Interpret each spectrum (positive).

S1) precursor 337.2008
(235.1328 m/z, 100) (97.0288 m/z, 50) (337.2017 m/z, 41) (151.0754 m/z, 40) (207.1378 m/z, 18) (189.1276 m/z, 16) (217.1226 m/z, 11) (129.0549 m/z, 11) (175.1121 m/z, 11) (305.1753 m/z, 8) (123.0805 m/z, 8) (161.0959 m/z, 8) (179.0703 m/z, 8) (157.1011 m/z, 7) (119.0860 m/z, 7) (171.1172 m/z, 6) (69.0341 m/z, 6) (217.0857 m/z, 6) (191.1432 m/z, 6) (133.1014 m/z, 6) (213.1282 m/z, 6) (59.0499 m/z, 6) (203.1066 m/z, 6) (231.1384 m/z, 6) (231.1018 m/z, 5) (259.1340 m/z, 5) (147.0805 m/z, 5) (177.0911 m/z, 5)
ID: Ion C19H29O5+, likely [M+H]+ of C19H28O5; structure open. Estimated probability 0.82. Elutes at 6.8 min.
Peak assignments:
- 337.2017 C19H29O5+ (precursor)
- 305.1753 C18H25O4+ loss of CH4O
- 259.1340 C16H19O3+ loss of C3H10O2
- 235.1328 C14H19O3+
- 231.1384 C15H19O2+
- 217.1226 C14H17O2+
- 207.1378 C13H19O2+
- 203.1066 C13H15O2+
- 191.1432 C13H19O+
- 189.1276 C13H17O+
- 179.0703 C10H11O3+
- 177.0911 C11H13O2+
- 175.1121 C12H15O+
- 171.1172 C13H15+
- 161.0959 C11H13O+
- 157.1011 C12H13+
- 151.0754 C9H11O2+
- 147.0805 C10H11O+
- 133.1014 C10H13+
- 129.0549 C6H9O3+
- 123.0805 C8H11O+
- 119.0860 C9H11+
- 97.0288 C5H5O2+
- 69.0341 C4H5O+
- 59.0499 C3H7O+

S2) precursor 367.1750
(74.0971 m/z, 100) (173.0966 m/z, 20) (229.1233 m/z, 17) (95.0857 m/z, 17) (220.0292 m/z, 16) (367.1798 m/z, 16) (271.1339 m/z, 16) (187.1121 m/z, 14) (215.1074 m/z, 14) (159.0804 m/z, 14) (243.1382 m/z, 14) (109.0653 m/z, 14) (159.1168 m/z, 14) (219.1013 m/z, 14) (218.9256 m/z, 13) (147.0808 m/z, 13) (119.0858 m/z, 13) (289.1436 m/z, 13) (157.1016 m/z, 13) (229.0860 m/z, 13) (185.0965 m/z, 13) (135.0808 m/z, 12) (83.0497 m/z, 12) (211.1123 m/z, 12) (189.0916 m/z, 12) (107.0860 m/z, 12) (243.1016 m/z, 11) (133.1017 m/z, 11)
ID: Ion formula probably C19H27O7+. Estimated probability 0.59. Elutes at 6.8 min.
Peak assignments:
- 367.1798 C19H27O7+ (precursor)
- 289.1436 C17H21O4+ loss of C2H6O3
- 271.1339 C17H19O3+ loss of C2H8O4
- 243.1382 C16H19O2+
- 229.1233 C15H17O2+
- 219.1013 C13H15O3+
- 215.1074 C14H15O2+
- 189.0916 C12H13O2+
- 187.1121 C13H15O+
- 185.0965 C13H13O+
- 173.0966 C12H13O+
- 159.1168 C12H15+
- 159.0804 C11H11O+
- 157.1016 C12H13+
- 147.0808 C10H11O+
- 135.0808 C9H11O+
- 133.1017 C10H13+
- 119.0858 C9H11+
- 109.0653 C7H9O+
- 107.0860 C8H11+
- 95.0857 C7H11+
- 83.0497 C5H7O+

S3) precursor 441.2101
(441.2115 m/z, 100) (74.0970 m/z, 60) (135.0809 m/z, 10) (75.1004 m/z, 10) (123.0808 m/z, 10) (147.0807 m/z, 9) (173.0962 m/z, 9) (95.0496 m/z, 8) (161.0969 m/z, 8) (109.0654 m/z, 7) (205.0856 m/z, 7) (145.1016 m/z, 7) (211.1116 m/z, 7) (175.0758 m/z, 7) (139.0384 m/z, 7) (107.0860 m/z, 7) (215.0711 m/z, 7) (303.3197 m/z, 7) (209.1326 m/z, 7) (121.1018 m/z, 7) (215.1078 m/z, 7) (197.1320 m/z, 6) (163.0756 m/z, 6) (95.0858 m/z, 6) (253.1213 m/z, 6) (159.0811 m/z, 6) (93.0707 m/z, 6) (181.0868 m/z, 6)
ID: Small ions: 173.0962 C12H13O+, 145.1016 C11H13+, 135.0809 C9H11O+, 123.0808 C8H11O+, 121.1018 C9H13+, 109.0654 C7H9O+, 107.0860 C8H11+, 95.0858 C7H11+, 95.0496 C6H7O+, 74.0970 C4H12N+. Elutes at 6.8 min.

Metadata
Source given for the study: environmental samples
Acquired on: Q Exactive HF
Preparation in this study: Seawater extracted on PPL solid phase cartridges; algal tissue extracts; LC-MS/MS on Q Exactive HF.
Material: seawater dissolved organic matter
Extract: PPL solid phase extraction
Water position: Benthos
Setting: kelp forest site 2
Study: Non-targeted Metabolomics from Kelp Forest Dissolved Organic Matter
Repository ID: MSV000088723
